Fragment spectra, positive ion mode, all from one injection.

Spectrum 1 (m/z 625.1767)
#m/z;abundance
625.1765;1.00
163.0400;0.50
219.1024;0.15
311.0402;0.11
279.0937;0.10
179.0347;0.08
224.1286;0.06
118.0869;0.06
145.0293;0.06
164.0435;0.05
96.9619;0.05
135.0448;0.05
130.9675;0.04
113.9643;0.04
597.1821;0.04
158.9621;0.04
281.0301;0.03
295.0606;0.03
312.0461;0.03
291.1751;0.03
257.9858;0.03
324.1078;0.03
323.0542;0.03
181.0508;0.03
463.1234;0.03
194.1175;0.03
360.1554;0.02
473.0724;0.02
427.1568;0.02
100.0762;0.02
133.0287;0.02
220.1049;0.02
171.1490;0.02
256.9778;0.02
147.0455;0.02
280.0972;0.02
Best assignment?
Best ion formula, uncertain: C28H33O16+.
Peaks: 133.0287 C8H5O2+ | 135.0448 C8H7O2+ | 145.0293 C9H5O2+ | 163.0400 C9H7O3+ | 179.0347 C9H7O4+ | 181.0508 C9H9O4+ | 219.1024 C13H15O3+ | 281.0301 C12H9O8+ | 291.1751 C21H23O+ | 295.0606 C17H11O5+ | 311.0402 C13H11O9+ | 427.1568 C27H23O5+ | 463.1234 C22H23O11+ | 597.1821 C27H33O15+ | 625.1765 C28H33O16+ (precursor)

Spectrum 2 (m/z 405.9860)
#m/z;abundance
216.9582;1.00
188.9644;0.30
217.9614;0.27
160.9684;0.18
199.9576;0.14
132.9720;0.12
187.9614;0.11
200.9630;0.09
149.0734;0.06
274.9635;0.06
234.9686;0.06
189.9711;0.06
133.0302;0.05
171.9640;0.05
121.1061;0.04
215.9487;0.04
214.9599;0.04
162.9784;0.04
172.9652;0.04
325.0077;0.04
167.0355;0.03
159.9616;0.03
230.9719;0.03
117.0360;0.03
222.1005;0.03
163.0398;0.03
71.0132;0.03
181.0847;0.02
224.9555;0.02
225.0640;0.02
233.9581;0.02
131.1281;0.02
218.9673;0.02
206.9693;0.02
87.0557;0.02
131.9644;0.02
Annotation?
Likely inorganic or metal-containing ion.

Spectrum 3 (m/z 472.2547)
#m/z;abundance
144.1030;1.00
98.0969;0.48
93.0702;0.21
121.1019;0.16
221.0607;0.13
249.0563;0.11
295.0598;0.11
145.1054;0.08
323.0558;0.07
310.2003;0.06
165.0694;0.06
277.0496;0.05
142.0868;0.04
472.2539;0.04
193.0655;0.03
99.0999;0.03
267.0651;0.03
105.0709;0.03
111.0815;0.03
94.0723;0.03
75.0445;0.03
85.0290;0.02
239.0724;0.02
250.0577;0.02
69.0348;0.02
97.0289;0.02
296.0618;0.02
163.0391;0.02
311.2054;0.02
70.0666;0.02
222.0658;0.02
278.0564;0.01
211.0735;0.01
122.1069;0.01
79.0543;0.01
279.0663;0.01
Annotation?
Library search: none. Tentative formulas, best first: C23H38NO9+, score 0.31. By mass alone: 121.1019 C9H13+, 98.0969 C6H12N+, 93.0702 C7H9+.

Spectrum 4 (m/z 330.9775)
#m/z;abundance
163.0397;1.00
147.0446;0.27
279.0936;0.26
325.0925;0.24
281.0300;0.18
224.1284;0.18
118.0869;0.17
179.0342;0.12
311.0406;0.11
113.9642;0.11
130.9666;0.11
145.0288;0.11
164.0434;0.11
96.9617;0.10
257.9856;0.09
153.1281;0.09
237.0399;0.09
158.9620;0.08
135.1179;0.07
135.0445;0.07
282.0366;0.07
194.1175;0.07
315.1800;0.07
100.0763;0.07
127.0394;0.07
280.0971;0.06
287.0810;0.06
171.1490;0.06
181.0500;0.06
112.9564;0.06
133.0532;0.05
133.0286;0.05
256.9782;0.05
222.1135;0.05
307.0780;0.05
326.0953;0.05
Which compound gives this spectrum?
Best ion formula, uncertain: C14H9ClKO5+.

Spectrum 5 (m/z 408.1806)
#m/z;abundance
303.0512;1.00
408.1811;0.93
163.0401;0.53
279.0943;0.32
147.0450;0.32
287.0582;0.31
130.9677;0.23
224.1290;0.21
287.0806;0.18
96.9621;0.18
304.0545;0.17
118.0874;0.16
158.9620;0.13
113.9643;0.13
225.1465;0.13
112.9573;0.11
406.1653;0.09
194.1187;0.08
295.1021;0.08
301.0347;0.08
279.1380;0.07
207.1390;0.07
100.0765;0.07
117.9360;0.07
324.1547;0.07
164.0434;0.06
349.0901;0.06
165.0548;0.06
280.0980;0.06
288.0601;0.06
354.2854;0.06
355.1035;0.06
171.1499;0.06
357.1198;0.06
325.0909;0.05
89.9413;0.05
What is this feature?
Ion C16H30N3O7S+, likely [M+H]+ of C16H29N3O7S; structure open. Likely class: Carboxylic acids and derivatives. A better scan would help confirm this.
Peaks: 100.0765 C5H10NO+ | 113.9643 C3NO2S+ | 118.0874 C5H12NO2+ | 130.9677 C3HNO3S+• | 147.0450 C9H7O2+ | 158.9620 C4HNO4S+• | 163.0401 C9H7O3+ | 165.0548 C9H9O3+ | 171.1499 C9H19N2O+ | 194.1187 C11H16NO2+ | 207.1390 C13H19O2+ | 224.1290 C12H18NO3+ | 225.1465 C8H21N2O5+ | 279.0943 C14H17NO3S+• | 279.1380 C11H23N2O4S+ | 295.1021 C15H19O4S+ | 408.1811 C16H30N3O7S+ (precursor)

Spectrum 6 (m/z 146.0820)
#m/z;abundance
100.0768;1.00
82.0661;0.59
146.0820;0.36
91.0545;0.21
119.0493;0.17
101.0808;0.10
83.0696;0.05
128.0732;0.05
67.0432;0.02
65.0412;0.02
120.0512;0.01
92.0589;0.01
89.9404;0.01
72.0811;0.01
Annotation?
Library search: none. Tentative formulas, best first: C6H12NO3+, score 0.90. Top candidate: [M+H]+ of C6H11NO3. Assuming C6H12NO3+: peaks explained: 100.0768 C5H10NO+, 82.0661 C5H8N+. Losses from the precursor: CH2O2 to 100.0768, CH2O2 + H2O to 82.0661.

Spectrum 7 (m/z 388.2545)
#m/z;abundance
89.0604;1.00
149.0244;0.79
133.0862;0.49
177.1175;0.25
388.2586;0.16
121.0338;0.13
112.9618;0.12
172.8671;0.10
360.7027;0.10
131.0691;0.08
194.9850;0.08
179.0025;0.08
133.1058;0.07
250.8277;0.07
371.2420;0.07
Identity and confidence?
Likely Octaethylene glycol, OCCOCCOCCOCCOCCOCCOCCOCCO (C16H34O9, [M+NH4]+).
Possible structures for C16H34O9 [M+NH4]+ (probability): 77% Octaethylene glycol, OCCOCCOCCOCCOCCOCCOCCOCCO | 23% not listed
Peaks: 89.0604 C4H9O2+ from *CCOCCO | 133.0862 C6H13O3+ from *CCOCCOCCO | 149.0244 C8H5O3+ | 388.2586 C16H38NO9+ (precursor)

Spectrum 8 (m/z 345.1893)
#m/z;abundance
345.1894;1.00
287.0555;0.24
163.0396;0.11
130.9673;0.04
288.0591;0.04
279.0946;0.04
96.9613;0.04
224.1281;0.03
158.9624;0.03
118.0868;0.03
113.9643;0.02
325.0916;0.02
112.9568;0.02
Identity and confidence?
The ion is C20H26NO4+. What was isolated is the M+1 isotope of that ion.

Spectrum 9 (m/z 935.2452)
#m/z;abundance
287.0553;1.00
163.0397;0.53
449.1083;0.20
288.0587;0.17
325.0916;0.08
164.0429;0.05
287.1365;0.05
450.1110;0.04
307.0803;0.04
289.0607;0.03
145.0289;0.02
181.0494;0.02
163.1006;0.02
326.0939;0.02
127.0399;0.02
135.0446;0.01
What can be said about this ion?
[M+H]+ of C42H46O24; a weak lead is O=C(C=Cc1ccc(O)c(O)c1)OC1C(OC2C(Oc3c(-c4ccc(O)cc4)oc4cc(OC5OC(CO)C(O)C(O)C5O)cc(O)c4c3=O)OC(CO)C(O)C2O)OC(CO)C(O)C1O or something close to it. Likely class: Flavonoids.
Possible structures for C42H46O24 [M+H]+ (probability): 36% O=C(C=Cc1ccc(O)c(O)c1)OC1C(OC2C(Oc3c(-c4ccc(O)cc4)oc4cc(OC5OC(CO)C(O)C(O)C5O)cc(O)c4c3=O)OC(CO)C(O)C2O)OC(CO)C(O)C1O | 6% O=C(C=Cc1ccc(O)c(O)c1)OC1C(O)C(CO)OC(OC2C(Oc3c(-c4ccc(O)cc4)oc4cc(OC5OC(CO)C(O)C(O)C5O)cc(O)c4c3=O)OC(CO)C(O)C2O)C1O | 6% O=C(C=Cc1ccc(O)c(O)c1)OCC1OC(OC2C(Oc3c(-c4ccc(O)cc4)oc4cc(OC5OC(CO)C(O)C(O)C5O)cc(O)c4c3=O)OC(CO)C(O)C2O)C(O)C(O)C1O | 6% O=C(C=Cc1ccc(O)c(O)c1)OCC1OC(Oc2c(-c3ccc(O)cc3)oc3cc(OC4OC(CO)C(O)C(O)C4O)cc(O)c3c2=O)C(OC2OC(CO)C(O)C(O)C2O)C(O)C1O | 46% not listed
Peaks: 163.0397 C9H7O3+ | 287.0553 C15H11O6+ | 287.1365 C10H23O9+ | 325.0916 C15H17O8+ | 449.1083 C21H21O11+

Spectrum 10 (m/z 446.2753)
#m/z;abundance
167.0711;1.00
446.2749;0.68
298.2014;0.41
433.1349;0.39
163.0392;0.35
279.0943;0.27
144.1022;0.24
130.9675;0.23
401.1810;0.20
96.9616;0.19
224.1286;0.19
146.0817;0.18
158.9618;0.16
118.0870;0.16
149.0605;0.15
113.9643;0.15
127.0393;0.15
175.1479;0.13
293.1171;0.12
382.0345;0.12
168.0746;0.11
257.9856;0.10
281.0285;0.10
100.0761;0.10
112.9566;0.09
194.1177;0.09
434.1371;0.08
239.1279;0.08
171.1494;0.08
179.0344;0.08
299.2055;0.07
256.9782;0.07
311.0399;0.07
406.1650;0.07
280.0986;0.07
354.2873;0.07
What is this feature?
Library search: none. Formula: undetermined. By mass alone: 146.0817 C6H12NO3+, 118.0870 C5H12NO2+.

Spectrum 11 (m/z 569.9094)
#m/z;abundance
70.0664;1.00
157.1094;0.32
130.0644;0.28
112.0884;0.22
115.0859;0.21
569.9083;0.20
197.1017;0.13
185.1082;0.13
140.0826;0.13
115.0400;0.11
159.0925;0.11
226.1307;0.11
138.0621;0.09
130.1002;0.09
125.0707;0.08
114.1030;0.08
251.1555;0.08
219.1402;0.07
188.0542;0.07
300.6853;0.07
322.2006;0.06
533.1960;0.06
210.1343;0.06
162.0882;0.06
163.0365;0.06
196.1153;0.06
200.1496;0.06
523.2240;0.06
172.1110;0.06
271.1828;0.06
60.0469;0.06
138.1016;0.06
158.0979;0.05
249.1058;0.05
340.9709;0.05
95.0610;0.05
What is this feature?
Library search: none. Formula: undetermined. By mass alone: 159.0925 C10H11N2+, 158.0979 C11H12N+, 115.0400 C5H7O3+, 95.0610 C5H7N2+, 70.0664 C4H8N+. Commonly read as 70.0664 (proline immonium), though other structures fit.

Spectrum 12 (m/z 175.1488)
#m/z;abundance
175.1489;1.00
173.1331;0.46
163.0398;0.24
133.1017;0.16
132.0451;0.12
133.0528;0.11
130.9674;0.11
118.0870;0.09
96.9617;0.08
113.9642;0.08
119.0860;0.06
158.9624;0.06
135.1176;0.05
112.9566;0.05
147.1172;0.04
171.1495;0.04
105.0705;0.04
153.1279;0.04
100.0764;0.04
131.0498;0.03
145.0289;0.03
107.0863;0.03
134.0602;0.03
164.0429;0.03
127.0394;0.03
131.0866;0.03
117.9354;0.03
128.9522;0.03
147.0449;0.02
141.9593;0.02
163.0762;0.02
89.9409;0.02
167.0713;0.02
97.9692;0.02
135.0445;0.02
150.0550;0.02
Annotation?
Best ion formula, uncertain: C13H19+.

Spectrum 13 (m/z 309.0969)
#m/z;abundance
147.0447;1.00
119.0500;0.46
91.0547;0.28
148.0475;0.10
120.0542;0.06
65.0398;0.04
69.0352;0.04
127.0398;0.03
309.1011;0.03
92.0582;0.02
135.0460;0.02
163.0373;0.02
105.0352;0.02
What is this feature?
[M+H-H2O]+ of C15H18O8; a weak lead is O=C(C=Cc1ccc(O)cc1)OC1C(O)OC(CO)C(O)C1O or something close to it. Likely class: Cinnamic acids and derivatives.
Peaks: 91.0547 C7H7+ | 119.0500 C8H7O+ | 147.0447 C9H7O2+ | 309.1011 C15H17O7+ (precursor)

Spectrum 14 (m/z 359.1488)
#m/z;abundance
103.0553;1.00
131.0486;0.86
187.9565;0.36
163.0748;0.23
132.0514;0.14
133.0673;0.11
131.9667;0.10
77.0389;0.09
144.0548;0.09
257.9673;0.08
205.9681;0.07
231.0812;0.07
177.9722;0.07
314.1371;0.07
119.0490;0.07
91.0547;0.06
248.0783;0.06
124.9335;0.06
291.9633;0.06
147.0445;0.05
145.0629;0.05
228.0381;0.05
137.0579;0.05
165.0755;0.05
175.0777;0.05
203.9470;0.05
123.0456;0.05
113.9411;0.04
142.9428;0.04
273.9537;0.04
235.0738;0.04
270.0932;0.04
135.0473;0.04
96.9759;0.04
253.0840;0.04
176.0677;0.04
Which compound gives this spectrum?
Ion C20H23O6+, likely [M+H]+ of C20H22O6; structure open.

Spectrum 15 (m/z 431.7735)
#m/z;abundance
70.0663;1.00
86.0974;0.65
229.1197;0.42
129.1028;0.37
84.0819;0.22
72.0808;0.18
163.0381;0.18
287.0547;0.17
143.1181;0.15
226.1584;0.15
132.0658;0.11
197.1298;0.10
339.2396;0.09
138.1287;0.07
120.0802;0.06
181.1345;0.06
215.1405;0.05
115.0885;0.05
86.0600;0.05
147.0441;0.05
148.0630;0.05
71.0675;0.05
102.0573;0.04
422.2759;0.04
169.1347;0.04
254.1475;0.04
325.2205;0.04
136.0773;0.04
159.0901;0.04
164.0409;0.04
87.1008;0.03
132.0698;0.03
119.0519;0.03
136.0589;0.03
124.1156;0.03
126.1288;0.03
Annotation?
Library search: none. Formula: undetermined. By mass alone: 138.1287 C9H16N+, 132.0658 C5H10NO3+, 115.0885 C5H11N2O+, 86.0974 C5H12N+, 84.0819 C5H10N+, 72.0808 C4H10N+, 70.0663 C4H8N+. Commonly read as 86.0974 (leucine or isoleucine immonium), 84.0819 (lysine or pipecolate immonium), 70.0663 (proline immonium), though other structures fit.

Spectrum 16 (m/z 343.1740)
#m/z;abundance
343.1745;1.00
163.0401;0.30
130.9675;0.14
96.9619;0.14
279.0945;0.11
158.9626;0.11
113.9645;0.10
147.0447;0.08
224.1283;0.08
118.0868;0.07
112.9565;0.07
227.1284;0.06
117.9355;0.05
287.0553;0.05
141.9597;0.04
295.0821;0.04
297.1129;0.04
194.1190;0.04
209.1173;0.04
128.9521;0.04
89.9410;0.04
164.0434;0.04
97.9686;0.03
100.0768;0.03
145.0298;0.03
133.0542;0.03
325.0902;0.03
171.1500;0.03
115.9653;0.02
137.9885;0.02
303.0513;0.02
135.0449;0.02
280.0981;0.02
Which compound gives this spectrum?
The ion is C20H24NO4+. What was isolated is the M+1 isotope of that ion.
